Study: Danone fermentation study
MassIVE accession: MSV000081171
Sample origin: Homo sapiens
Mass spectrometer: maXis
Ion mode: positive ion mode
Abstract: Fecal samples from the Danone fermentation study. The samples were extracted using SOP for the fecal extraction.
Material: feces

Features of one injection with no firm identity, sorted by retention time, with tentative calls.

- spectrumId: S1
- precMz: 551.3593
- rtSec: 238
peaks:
122.096=3 [C8H12N+]
215.024=3
227.154=5 [C15H19N2+]
272.153=6
295.085=3
299.175=17 [C18H23N2O2+]
300.183=33 [C18H24N2O2+•]
301.191=49 [C18H25N2O2+]
302.195=14
331.065=11
424.260=6 [C25H34N3O3+]
425.280=3 [C26H37N2O3+]
426.275=78 [C25H36N3O3+]
427.278=20
428.290=3
549.254=4
549.340=26
551.360=100 [C32H47N4O4+ (precursor)]
END
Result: Tentative composition C32H47N4O4+.

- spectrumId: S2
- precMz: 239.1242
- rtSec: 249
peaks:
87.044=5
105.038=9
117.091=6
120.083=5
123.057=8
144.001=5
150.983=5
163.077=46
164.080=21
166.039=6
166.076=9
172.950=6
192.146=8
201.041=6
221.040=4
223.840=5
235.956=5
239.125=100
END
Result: Tentative composition C11H20NaO4+. Another ion of the same compound would help confirm this.

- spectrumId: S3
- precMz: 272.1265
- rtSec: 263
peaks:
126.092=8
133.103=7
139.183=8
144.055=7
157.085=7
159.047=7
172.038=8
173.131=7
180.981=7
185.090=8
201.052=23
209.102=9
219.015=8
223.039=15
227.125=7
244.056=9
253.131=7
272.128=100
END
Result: The ion is C16H18NO3+. A better scan would help confirm this.

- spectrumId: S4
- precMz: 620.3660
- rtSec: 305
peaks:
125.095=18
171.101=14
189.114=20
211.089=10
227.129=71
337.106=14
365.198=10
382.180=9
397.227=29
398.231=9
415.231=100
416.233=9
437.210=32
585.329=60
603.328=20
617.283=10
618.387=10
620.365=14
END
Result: The ion is C30H54NO12+.

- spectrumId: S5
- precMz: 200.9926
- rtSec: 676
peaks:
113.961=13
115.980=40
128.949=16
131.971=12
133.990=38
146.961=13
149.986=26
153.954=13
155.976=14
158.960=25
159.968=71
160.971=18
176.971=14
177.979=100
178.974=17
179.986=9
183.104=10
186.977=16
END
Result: Likely inorganic or metal-containing ion.
